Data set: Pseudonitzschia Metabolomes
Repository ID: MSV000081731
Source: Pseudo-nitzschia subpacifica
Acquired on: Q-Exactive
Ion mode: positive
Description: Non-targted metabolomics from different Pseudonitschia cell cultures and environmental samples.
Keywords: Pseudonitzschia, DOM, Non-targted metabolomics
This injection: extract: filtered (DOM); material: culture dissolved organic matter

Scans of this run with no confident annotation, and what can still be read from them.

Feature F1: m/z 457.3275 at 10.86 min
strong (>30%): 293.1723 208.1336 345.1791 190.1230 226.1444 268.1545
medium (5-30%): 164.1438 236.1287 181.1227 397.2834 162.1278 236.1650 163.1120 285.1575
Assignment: Best ion formula, uncertain: C24H45N2O6+. Another ion of the same compound would help confirm this. Confidence 0.72.

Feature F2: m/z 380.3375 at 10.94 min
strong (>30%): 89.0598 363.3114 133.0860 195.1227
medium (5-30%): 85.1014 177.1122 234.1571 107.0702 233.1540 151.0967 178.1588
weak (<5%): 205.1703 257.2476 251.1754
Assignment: Mass differences fit NH3 to 363.3114. Likely 3,6,9,12-Tetraoxatetracosan-1-ol, CCCCCCCCCCCCOCCOCCOCCOCCO or a close isomer (C20H42O5, [M+NH4]+). Likely class: Organooxygen compounds. Confidence 0.82.
Chance of each structure for C20H42O5 [M+NH4]+: 3,6,9,12-Tetraoxatetracosan-1-ol, CCCCCCCCCCCCOCCOCCOCCOCCO 0.82 | 2-[2-[2-[2-(3-methylundecoxy)ethoxy]ethoxy]ethoxy]ethanol, CCCCCCCCC(C)CCOCCOCCOCCOCCO 0.06 | not listed 0.12

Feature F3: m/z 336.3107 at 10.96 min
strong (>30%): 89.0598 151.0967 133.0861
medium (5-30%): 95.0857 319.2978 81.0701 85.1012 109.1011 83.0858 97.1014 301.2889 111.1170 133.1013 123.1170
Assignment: Main product ions: 151.0967 C6H15O4+, 95.0857 C7H11+, 81.0701 C6H9+. Likely Triethylene Glycol Monododecyl Ether, CCCCCCCCCCCCOCCOCCOCCO or a close isomer (C18H38O4, [M+NH4]+). Likely class: Organooxygen compounds. Confidence 0.78.
Chance of each structure for C18H38O4 [M+NH4]+: Triethylene Glycol Monododecyl Ether, CCCCCCCCCCCCOCCOCCOCCO 0.78 | 2-[2-[2-(3-methylundecoxy)ethoxy]ethoxy]ethanol, CCCCCCCCC(C)CCOCCOCCOCCO 0.03 | not listed 0.19

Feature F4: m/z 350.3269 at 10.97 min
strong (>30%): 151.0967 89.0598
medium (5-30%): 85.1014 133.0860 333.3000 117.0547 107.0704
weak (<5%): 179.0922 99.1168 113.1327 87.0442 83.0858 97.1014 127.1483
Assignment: Mass differences fit NH3 to 333.3000. [M+NH4]+ of C19H40O4; a weak lead is 2-[2-(2-tridecoxyethoxy)ethoxy]ethanol, CCCCCCCCCCCCCOCCOCCOCCO or something close to it. Likely class: Organooxygen compounds. Confidence 0.57.
Chance of each structure for C19H40O4 [M+NH4]+: 2-[2-(2-tridecoxyethoxy)ethoxy]ethanol, CCCCCCCCCCCCCOCCOCCOCCO 0.57 | not listed 0.43

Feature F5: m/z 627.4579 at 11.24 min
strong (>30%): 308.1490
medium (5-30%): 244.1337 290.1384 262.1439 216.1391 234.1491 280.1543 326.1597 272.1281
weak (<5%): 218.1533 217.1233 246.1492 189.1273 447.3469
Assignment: Ranked ion formulas (unconfirmed): C34H63N2O8+ (score 0.58, explains 96%). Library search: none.

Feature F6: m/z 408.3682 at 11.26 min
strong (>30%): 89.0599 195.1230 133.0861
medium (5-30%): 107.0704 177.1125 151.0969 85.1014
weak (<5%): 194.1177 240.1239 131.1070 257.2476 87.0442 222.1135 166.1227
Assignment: Assigned ions: 195.1230 C8H19O5+, 151.0969 C6H15O4+, 107.0704 C4H11O3+, 85.1014 C6H13+. [M+NH4]+ of C22H46O5; a weak lead is 2-[2-[2-(2-tetradecoxyethoxy)ethoxy]ethoxy]ethanol, CCCCCCCCCCCCCCOCCOCCOCCOCCO or something close to it. Likely class: Organooxygen compounds. Confidence 0.64.
Chance of each structure for C22H46O5 [M+NH4]+: 2-[2-[2-(2-tetradecoxyethoxy)ethoxy]ethoxy]ethanol, CCCCCCCCCCCCCCOCCOCCOCCOCCO 0.64 | not listed 0.36

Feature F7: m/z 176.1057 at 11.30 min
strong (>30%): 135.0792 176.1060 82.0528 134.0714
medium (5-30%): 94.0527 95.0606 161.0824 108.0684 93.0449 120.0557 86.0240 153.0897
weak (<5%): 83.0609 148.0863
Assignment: By mass alone: 161.0824 C8H9N4+, 134.0714 C7H8N3+, 120.0557 C6H6N3+. No formula scored well. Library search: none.

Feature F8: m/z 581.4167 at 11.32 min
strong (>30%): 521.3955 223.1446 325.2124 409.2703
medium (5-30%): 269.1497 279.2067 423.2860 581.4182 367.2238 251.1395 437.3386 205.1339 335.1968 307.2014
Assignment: Mass differences fit C2H4O2 to 521.3955. Ion C32H57N2O7+, likely [M+H]+ of C32H56N2O7; structure open. Another ion of the same compound would help confirm this. Confidence 0.71.

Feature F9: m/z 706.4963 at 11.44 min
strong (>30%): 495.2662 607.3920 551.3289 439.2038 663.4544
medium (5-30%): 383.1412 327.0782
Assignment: Ranked ion formulas (unconfirmed): C44H69NO4P+ (score 0.15, explains 100%). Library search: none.

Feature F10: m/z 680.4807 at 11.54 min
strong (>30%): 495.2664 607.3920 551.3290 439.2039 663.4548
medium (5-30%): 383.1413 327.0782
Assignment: Mass differences fit NH3 to 663.4548. Likely Tris(2,4-di-tert-butylphenyl)phosphate, CC(C)(C)c1ccc(OP(=O)(Oc2ccc(C(C)(C)C)cc2C(C)(C)C)Oc2ccc(C(C)(C)C)cc2C(C)(C)C)c(C(C)(C)C)c1 (C42H63O4P, [M+NH4]+). Likely class: Organic phosphoric acids and derivatives. Confidence 0.84.
Chance of each structure for C42H63O4P [M+NH4]+: Tris(2,4-di-tert-butylphenyl)phosphate, CC(C)(C)c1ccc(OP(=O)(Oc2ccc(C(C)(C)C)cc2C(C)(C)C)Oc2ccc(C(C)(C)C)cc2C(C)(C)C)c(C(C)(C)C)c1 0.84 | not listed 0.16

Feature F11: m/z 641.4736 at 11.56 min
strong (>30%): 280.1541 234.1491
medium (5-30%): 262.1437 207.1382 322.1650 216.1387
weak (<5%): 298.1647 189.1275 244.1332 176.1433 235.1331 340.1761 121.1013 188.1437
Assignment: Assigned ions: 322.1650 C17H24NO5+, 280.1541 C15H22NO4+, 262.1437 C15H20NO3+, 234.1491 C14H20NO2+, 216.1387 C14H18NO+, 207.1382 C13H19O2+. Best ion formula, uncertain: C35H65N2O8+. Confidence 0.68.

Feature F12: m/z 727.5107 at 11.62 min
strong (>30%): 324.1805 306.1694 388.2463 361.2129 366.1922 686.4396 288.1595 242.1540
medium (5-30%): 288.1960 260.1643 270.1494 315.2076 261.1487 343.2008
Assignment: Ranked ion formulas (unconfirmed): C39H71N2O10+ (score 0.44, explains 91%). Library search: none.

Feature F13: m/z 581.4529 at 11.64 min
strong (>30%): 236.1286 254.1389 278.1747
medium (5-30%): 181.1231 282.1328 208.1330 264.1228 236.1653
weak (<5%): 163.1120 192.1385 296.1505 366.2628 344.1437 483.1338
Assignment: Best ion formula, uncertain: C33H61N2O6+. Confidence 0.51.

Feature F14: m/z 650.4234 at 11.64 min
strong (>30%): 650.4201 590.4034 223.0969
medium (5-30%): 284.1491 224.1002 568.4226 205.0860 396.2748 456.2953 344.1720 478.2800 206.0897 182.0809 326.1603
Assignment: Mass differences fit C2H4O2 to 590.4034. No formula scored well. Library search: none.

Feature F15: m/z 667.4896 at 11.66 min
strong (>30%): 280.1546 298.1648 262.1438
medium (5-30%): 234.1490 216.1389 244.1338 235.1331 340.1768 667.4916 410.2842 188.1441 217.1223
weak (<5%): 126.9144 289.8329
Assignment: Main product ions: 298.1648 C15H24NO5+, 280.1546 C15H22NO4+. Best ion formula, uncertain: C37H67N2O8+. Confidence 0.53.
